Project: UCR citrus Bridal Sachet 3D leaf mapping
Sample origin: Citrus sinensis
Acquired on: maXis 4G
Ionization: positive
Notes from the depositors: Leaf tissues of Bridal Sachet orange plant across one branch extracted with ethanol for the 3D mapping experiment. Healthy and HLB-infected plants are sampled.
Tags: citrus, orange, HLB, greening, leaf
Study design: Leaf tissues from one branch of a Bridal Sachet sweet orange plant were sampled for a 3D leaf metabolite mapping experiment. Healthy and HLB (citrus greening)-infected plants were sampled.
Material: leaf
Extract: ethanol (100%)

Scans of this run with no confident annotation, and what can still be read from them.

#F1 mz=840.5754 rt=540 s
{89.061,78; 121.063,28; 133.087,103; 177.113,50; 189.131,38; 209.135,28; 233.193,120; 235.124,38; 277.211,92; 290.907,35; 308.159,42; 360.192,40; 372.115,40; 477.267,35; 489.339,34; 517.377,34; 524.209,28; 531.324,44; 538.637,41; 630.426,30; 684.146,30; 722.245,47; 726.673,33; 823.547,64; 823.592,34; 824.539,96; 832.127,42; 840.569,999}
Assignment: Precursor loses NH3 to 823.547. Low-mass fragments fit 89.061 C4H9O2+. No formula scored well. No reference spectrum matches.

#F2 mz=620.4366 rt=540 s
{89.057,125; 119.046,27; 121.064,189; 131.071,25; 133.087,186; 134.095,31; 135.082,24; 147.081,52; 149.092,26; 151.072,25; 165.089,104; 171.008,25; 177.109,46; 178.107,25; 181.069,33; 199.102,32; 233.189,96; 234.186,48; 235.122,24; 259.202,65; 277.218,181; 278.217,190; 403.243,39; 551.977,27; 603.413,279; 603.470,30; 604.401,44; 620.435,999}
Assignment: Tentative composition C32H62NO10+. A better scan would help confirm this.

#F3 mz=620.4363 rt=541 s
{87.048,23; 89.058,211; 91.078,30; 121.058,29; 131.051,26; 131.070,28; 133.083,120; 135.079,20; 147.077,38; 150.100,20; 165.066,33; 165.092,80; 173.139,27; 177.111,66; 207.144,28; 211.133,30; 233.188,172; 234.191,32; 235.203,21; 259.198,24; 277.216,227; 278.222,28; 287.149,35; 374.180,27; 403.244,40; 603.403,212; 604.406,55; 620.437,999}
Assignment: Ion C32H62NO10+, likely [M+NH4]+ of C32H58O10; structure open. Class: Phenol ethers. Estimated probability 0.85.
Candidates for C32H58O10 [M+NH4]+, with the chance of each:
48% CCCCCCCCc1ccc(OCCOCCOCCOCCOCCOCCOCCOCCOCCO)cc1
9% CC(C)CCCCCc1ccc(OCCOCCOCCOCCOCCOCCOCCOCCOCCO)cc1
43% something else
Annotated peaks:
m/z 620.437 precursor
m/z 287.149 C14H23O6+
m/z 277.216 C18H29O2+
m/z 235.203 C16H27O+
m/z 233.188 C16H25O+
m/z 211.133 C12H19O3+
m/z 177.111 C8H17O4+
m/z 165.092 C10H13O2+
m/z 131.070 C6H11O3+
m/z 89.058 C4H9O2+

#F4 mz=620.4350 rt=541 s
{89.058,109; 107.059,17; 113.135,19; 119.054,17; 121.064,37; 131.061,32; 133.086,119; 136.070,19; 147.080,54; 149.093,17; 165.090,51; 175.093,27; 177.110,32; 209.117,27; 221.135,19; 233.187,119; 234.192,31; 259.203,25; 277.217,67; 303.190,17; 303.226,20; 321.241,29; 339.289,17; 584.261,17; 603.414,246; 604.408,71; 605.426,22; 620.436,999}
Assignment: Composition C32H62NO10+; not identified further.

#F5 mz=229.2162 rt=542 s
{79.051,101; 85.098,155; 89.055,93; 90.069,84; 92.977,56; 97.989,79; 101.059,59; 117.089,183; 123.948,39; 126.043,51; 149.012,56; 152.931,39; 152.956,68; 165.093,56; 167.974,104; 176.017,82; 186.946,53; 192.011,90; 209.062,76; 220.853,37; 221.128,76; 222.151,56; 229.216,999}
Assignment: Tentative composition C14H29O2+. A better scan would help confirm this.

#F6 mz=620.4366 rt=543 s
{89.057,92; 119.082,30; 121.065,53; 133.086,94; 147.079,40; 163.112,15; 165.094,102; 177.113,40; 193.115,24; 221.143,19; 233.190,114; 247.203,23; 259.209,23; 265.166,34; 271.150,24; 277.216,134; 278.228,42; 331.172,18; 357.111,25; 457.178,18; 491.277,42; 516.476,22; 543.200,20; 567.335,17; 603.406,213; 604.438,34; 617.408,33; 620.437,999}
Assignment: Ion C32H62NO10+, likely [M+NH4]+ of C32H58O10; structure open. Estimated probability 0.84.
Candidates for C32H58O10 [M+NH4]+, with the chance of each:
44% CCCCCCCCc1ccc(OCCOCCOCCOCCOCCOCCOCCOCCOCCO)cc1
10% CC(C)CCCCCc1ccc(OCCOCCOCCOCCOCCOCCOCCOCCOCCO)cc1
46% something else
Annotated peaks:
m/z 620.437 precursor
m/z 603.406 C32H59O10+ (loss of NH3)
m/z 331.172 C16H27O7+
m/z 277.216 C18H29O2+
m/z 265.166 C15H23NO3+•
m/z 233.190 C16H25O+
m/z 177.113 C11H15NO+•
m/z 163.112 C11H15O+
m/z 147.079 C10H11O+
m/z 133.086 C6H13O3+
m/z 121.065 C8H9O+

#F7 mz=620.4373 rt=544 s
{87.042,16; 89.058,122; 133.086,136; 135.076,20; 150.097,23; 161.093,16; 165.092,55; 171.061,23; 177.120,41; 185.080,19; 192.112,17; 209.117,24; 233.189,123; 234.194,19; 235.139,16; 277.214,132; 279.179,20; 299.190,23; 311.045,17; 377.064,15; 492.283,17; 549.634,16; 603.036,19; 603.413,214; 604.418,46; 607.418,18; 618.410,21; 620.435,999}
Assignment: Composition C32H62NO10+; not identified further. A better scan would help confirm this. Estimated probability 0.97.
Annotated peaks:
m/z 620.435 precursor
m/z 279.179 C13H27O6+
m/z 277.214 C18H29O2+
m/z 233.189 C16H25O+
m/z 209.117 C12H17O3+
m/z 185.080 C9H13O4+
m/z 133.086 C6H13O3+
m/z 89.058 C4H9O2+

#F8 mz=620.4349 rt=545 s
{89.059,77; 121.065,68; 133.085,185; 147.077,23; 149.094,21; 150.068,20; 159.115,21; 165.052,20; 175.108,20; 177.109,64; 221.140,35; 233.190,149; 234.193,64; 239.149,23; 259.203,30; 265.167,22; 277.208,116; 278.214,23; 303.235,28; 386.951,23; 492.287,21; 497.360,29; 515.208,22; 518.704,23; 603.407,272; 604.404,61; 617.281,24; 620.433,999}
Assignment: Composition C32H62NO10+; not identified further. Class: Benzene and substituted derivatives. A better scan would help confirm this. Estimated probability 0.97.
Annotated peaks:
m/z 620.433 precursor
m/z 604.404 C31H58NO10+ (loss of CH4)
m/z 603.407 C32H59O10+ (loss of NH3)
m/z 239.149 C10H23O6+
m/z 233.190 C16H25O+
m/z 221.140 C13H19NO2+•
m/z 133.085 C6H13O3+
m/z 121.065 C8H9O+
m/z 89.059 C4H9O2+

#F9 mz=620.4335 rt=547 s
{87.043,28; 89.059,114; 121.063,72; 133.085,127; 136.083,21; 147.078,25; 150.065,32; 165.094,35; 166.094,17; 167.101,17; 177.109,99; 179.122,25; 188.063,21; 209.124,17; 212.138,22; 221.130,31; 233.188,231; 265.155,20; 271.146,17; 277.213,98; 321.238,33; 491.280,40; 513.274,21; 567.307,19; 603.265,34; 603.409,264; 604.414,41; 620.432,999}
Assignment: [M+NH4]+ of C32H58O10; best candidate, uncertain: Igepal CA, CC(C)(C)CC(C)(C)c1ccc(OCCOCCOCCOCCOCCOCCOCCOCCOCCO)cc1. Estimated probability 0.55.
Candidates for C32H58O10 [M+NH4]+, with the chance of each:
55% Igepal CA, CC(C)(C)CC(C)(C)c1ccc(OCCOCCOCCOCCOCCOCCOCCOCCOCCO)cc1
13% CCCCCCCCc1ccc(OCCOCCOCCOCCOCCOCCOCCOCCOCCO)cc1
32% something else
Annotated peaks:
m/z 620.432 precursor
m/z 603.409 C32H59O10+ (loss of NH3)
m/z 277.213 C18H29O2+
m/z 271.146 C21H19+
m/z 233.188 C16H25O+
m/z 133.085 C6H13O3+
m/z 121.063 C8H9O+
m/z 89.059 C4H9O2+
m/z 87.043 C4H7O2+

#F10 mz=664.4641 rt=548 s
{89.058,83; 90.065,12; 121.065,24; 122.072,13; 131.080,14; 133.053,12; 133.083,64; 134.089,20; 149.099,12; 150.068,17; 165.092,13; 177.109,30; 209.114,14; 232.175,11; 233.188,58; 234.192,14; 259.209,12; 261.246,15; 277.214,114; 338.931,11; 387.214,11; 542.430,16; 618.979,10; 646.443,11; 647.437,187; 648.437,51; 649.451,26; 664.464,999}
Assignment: Ion C34H66NO11+, likely [M+NH4]+ of C34H62O11; structure open. A better scan would help confirm this. Estimated probability 0.74.
Candidates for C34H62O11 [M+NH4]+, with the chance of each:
31% CCCCCCCCc1ccc(OCCOCCOCCOCCOCCOCCOCCOCCOCCOCCO)cc1
8% CC(C)(C)c1ccc(OCCOCCOCCOCCOCCOCCOCCOCCOCCOCCO)c(C(C)(C)C)c1
8% CC(C)CCCCCc1ccc(OCCOCCOCCOCCOCCOCCOCCOCCOCCOCCO)cc1
53% something else
Annotated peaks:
m/z 664.464 precursor
m/z 647.437 C34H63O11+ (loss of NH3)
m/z 277.214 C18H29O2+
m/z 233.188 C16H25O+
m/z 121.065 C8H9O+

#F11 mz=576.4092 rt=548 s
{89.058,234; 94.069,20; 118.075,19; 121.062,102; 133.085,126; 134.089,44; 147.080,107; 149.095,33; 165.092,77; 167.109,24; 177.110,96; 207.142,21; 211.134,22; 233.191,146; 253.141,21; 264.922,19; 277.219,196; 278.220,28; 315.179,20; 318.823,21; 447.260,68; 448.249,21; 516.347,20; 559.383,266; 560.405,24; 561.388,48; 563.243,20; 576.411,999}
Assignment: [M+NH4]+ of C30H54O9; best candidate, uncertain: Anapoe-X-114, CC(C)(C)CC(C)(C)c1ccc(OCCOCCOCCOCCOCCOCCOCCOCCO)cc1. Estimated probability 0.54.
Candidates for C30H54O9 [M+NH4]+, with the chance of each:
54% Anapoe-X-114, CC(C)(C)CC(C)(C)c1ccc(OCCOCCOCCOCCOCCOCCOCCOCCO)cc1
4% CCCCCCCCc1ccc(OCCOCCOCCOCCOCCOCCOCCOCCO)cc1
42% something else
Annotated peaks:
m/z 576.411 precursor
m/z 559.383 C30H55O9+ (loss of NH3)
m/z 516.347 C27H50NO8+ (loss of C3H8O)
m/z 448.249 C21H38NO9+ (loss of C9H20)
m/z 447.260 C22H39O9+ (loss of C8H19N)
m/z 315.179 C16H27O6+
m/z 253.141 C14H21O4+
m/z 177.110 C8H17O4+
m/z 149.095 C10H13O+
m/z 147.080 C10H11O+
m/z 133.085 C6H13O3+
m/z 89.058 C4H9O2+

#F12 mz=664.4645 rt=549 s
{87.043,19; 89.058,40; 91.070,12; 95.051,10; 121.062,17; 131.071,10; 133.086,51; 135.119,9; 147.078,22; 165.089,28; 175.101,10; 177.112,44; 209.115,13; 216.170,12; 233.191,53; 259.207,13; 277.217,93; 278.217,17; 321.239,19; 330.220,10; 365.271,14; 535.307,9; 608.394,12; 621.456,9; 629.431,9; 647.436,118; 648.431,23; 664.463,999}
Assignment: [M+NH4]+ of C34H62O11; best candidate, uncertain: Oxtoxynol-10, CC(C)(C)CC(C)(C)c1ccc(OCCOCCOCCOCCOCCOCCOCCOCCOCCOCCO)cc1. Estimated probability 0.57.
Candidates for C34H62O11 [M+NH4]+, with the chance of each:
57% Oxtoxynol-10, CC(C)(C)CC(C)(C)c1ccc(OCCOCCOCCOCCOCCOCCOCCOCCOCCOCCO)cc1
10% CCCCCCCCc1ccc(OCCOCCOCCOCCOCCOCCOCCOCCOCCOCCO)cc1
4% CCCCCC(C)(C)c1ccc(OCCOCCOCCOCCOCCOCCOCCOCCOCCOCCO)cc1
29% something else
Annotated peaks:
m/z 664.463 precursor
m/z 648.431 C33H62NO11+ (loss of CH4)
m/z 647.436 C34H63O11+ (loss of NH3)
m/z 621.456 C33H65O10+ (loss of HNCO)
m/z 608.394 C30H58NO11+ (loss of C4H8)
m/z 535.307 C26H47O11+ (loss of C8H19N)
m/z 365.271 C25H35NO+•
m/z 330.220 C24H28N+
m/z 321.239 C20H33O3+
m/z 277.217 C18H29O2+
m/z 177.112 C8H17O4+
m/z 133.086 C6H13O3+
m/z 89.058 C4H9O2+
m/z 87.043 C4H7O2+

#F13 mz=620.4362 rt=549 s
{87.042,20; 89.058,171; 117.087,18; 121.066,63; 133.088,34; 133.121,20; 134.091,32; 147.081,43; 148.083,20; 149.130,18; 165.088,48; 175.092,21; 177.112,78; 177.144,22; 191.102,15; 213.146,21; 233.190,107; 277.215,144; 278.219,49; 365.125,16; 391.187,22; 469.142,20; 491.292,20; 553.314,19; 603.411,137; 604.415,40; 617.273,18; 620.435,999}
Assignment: Ion C32H62NO10+, likely [M+NH4]+ of C32H58O10; structure open.

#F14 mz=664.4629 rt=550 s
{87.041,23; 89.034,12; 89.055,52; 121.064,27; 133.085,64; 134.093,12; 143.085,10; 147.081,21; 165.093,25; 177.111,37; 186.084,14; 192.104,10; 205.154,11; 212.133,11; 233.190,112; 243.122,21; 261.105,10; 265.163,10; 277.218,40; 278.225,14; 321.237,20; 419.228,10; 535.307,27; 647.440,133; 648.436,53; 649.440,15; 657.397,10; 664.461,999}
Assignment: Composition C34H66NO11+; not identified further. A better scan would help confirm this.

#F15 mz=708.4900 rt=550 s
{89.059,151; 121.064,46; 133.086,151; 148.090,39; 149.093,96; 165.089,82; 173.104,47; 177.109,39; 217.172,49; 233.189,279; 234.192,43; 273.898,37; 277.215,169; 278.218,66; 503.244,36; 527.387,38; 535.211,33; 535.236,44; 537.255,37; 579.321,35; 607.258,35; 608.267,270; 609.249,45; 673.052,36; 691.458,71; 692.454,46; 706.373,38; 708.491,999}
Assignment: Composition C36H70NO12+; not identified further. A better scan would help confirm this.

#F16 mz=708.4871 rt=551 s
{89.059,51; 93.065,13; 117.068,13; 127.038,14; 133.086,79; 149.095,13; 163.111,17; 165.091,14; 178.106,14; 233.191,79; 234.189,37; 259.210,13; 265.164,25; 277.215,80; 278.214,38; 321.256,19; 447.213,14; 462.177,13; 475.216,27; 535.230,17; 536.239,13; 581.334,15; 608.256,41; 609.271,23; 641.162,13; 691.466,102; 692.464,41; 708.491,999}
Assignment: Tentative composition C36H70NO12+.

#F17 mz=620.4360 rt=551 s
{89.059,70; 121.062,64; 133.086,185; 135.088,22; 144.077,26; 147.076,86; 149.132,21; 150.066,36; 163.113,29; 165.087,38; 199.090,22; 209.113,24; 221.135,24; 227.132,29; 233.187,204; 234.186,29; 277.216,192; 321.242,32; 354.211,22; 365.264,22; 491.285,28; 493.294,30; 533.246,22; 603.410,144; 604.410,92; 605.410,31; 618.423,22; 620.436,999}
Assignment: Tentative composition C32H62NO10+. A better scan would help confirm this.

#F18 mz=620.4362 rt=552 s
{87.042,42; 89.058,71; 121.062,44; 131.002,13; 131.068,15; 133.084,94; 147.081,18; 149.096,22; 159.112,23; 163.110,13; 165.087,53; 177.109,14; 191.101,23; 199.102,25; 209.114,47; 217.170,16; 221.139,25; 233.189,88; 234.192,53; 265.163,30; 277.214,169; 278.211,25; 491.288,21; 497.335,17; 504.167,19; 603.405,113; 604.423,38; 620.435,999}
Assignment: Composition C32H62NO10+; not identified further. A better scan would help confirm this.

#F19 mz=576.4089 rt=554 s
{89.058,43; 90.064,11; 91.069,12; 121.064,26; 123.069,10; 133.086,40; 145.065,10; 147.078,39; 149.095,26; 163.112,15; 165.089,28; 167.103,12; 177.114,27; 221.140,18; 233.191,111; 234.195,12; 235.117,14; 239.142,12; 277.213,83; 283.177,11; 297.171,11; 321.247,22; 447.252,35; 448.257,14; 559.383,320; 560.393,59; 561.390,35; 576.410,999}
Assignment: [M+NH4]+ of C30H54O9, probably Anapoe-X-114, CC(C)(C)CC(C)(C)c1ccc(OCCOCCOCCOCCOCCOCCOCCOCCO)cc1. Estimated probability 0.73.
Candidates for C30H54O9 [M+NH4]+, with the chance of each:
73% Anapoe-X-114, CC(C)(C)CC(C)(C)c1ccc(OCCOCCOCCOCCOCCOCCOCCOCCO)cc1
4% CCCCCCCCc1ccc(OCCOCCOCCOCCOCCOCCOCCOCCO)cc1
23% something else
Annotated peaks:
m/z 576.410 precursor
m/z 559.383 C30H55O9+ (loss of NH3)
m/z 235.117 C10H19O6+
m/z 233.191 C16H25O+ (*CCOc1ccc(C(C)(C)CC(C)(C)C)cc1)
m/z 163.112 C11H15O+
m/z 149.095 C10H13O+
m/z 133.086 C6H13O3+ (*CCOCCOCCO)
m/z 121.064 C8H9O+
